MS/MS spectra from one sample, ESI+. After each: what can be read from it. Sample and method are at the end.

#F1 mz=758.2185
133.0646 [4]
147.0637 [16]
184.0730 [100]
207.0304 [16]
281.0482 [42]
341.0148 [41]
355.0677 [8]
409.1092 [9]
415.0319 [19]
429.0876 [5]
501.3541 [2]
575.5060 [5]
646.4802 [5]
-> Reads as siloxane background ion. (p = 0.95). tR 1318 s.

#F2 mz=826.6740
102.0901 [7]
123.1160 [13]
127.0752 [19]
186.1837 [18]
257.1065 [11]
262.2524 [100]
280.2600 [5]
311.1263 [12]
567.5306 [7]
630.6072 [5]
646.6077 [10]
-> Likely the lipid HexCer 42:2;O3 (C48H91NO9, [M+H]+). (p = 0.75). tR 1424 s.
Peaks: m/z 102.0901 C5H12NO+; m/z 123.1160 C9H15+; m/z 127.0752 C7H11O2+; m/z 186.1837 C11H24NO+; m/z 262.2524 C18H32N+; m/z 280.2600 C18H34NO+; m/z 311.1263 C19H19O4+; m/z 567.5306 C36H71O4+; m/z 646.6077 C42H80NO3+

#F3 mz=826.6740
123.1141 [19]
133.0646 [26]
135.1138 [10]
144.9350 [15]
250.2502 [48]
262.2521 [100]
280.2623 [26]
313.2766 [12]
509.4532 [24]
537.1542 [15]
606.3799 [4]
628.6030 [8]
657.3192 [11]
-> Likely the lipid HexCer 42:2;O3 (C48H91NO9, [M+H]+). (p = 0.74). tR 1425 s.
Peaks: m/z 133.0646 C9H9O+; m/z 250.2502 C17H32N+; m/z 262.2521 C18H32N+; m/z 280.2623 C18H34NO+; m/z 509.4532 C32H61O4+; m/z 628.6030 C42H78NO2+

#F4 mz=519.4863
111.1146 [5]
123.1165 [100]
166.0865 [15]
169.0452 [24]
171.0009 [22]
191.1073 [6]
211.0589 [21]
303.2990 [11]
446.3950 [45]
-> Fragments with one fitting formula: 123.1165 C9H15+. Tentative formulas, best first: C33H63N2O2+, score 0.44. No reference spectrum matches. tR 1429 s.

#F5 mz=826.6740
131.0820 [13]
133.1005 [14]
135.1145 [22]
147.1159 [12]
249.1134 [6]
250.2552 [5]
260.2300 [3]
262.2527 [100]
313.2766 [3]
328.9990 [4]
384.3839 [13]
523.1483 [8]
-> Likely the lipid HexCer 42:2;O3 (C48H91NO9, [M+H]+). (p = 0.74). tR 1429 s.
Peaks: m/z 147.1159 C11H15+; m/z 262.2527 C18H32N+; m/z 384.3839 C24H50NO2+

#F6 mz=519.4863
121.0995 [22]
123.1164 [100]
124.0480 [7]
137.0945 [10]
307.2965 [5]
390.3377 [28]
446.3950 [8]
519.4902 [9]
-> Tentative formulas, best first: C33H63N2O2+, score 0.73. Assuming C33H63N2O2+: assigned ions: 446.3950 C29H52NO2+, 390.3377 C25H44NO2+, 307.2965 C21H39O+, 137.0945 C9H13O+, 123.1164 C9H15+. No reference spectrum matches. tR 1436 s.

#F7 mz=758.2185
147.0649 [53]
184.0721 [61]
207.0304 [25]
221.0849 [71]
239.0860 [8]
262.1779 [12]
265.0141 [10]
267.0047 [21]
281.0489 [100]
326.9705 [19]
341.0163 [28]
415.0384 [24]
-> Reads as siloxane background ion. (p = 0.95). tR 1447 s.

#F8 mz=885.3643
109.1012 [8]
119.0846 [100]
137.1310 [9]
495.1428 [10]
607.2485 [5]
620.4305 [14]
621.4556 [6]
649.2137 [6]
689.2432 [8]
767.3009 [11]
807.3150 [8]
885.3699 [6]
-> Ion formula probably C53H59O8P2+. (p = 0.69). tR 1451 s.
Chance of each structure for C53H58O8P2 [M+H]+: 0.29 CC(C)(c1ccccc1)c1ccc(OP2(=O)OCC3(CO2)COP(=O)(Oc2ccc(C(C)(C)c4ccccc4)cc2C(C)(C)c2ccccc2)OC3)c(C(C)(C)c2ccccc2)c1; 0.71 other
Peaks: m/z 109.1012 C8H13+; m/z 119.0846 C9H11+; m/z 137.1310 C10H17+; m/z 767.3009 C48H49O5P2+; m/z 807.3150 C47H53O8P2+ (loss of C6H6); m/z 885.3699 precursor

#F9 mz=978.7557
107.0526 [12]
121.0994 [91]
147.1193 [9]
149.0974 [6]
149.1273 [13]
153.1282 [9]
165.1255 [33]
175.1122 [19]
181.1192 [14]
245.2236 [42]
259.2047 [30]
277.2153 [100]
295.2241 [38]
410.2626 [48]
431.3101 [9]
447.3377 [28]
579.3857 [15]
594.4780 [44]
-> Fragments with one fitting formula: 153.1282 C10H17O+, 149.1273 C6H17N2O2+. No confident formula. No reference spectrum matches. tR 1510 s.

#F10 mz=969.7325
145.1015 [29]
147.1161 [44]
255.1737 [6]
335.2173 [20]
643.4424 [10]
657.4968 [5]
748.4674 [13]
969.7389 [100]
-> Fragments with one fitting formula: 147.1161 C11H15+, 145.1015 C11H13+. No confident formula. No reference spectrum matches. tR 1527 s.

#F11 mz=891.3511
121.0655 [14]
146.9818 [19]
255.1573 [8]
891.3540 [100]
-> Ion formula probably C53H58NaO7P2+. This ion alone may not settle the call. (p = 0.62). tR 1562 s.
Peaks: m/z 121.0655 C8H9O+; m/z 146.9818 C2H5NaO4P+; m/z 891.3540 precursor

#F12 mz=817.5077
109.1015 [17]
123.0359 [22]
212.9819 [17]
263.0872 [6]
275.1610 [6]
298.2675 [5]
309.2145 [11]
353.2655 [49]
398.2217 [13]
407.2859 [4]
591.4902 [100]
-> Tentatively the lipid SQDG 32:0 (C41H78O12S, [M+Na]+). This scan alone may not settle the call. (p = 0.59). tR 1566 s.
Peaks: m/z 109.1015 C8H13+; m/z 212.9819 C6H6NaO5S+

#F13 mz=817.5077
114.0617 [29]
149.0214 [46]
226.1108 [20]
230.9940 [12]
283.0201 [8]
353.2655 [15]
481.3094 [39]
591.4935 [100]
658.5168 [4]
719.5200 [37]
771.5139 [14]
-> Tentatively the lipid SQDG 32:0 (C41H78O12S, [M+Na]+). This scan alone may not settle the call. (p = 0.61). tR 1568 s.
Peaks: m/z 481.3094 C25H46NaO7+; m/z 719.5200 C37H76NaO11+ (loss of C4H2OS); m/z 771.5139 C40H76NaO12+ (loss of CH2S)

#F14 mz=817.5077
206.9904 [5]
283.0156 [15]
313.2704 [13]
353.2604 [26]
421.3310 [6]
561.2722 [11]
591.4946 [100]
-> Tentatively the lipid SQDG 32:0 (C41H78O12S, [M+Na]+). (p = 0.66). tR 1573 s.
Peaks: m/z 313.2704 C19H37O3+; m/z 561.2722 C25H46NaO10S+

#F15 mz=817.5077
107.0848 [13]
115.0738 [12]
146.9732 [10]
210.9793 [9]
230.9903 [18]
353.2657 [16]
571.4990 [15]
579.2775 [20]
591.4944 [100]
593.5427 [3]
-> Tentatively the lipid SQDG 32:0 (C41H78O12S, [M+Na]+). (p = 0.66). tR 1574 s.
Peaks: m/z 107.0848 C8H11+; m/z 115.0738 C6H11O2+; m/z 146.9732 C4H3O4S+; m/z 571.4990 C36H68NaO3+

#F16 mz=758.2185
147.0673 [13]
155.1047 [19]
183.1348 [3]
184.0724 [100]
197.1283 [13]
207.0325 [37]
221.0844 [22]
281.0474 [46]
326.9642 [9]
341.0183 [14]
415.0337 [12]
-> Reads as siloxane background ion. This scan alone may not settle the call. (p = 0.93). tR 1587 s.

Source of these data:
Species: Oldenlandia diffusa
Mass spectrometer: 6545 Q-TOF LC/MS
Preparation in this study: 50% ethanol extract; LC-Q-TOF (Agilent 6545), positive ion mode, data-dependent acquisition.
Extract: 50% ethanol
Material: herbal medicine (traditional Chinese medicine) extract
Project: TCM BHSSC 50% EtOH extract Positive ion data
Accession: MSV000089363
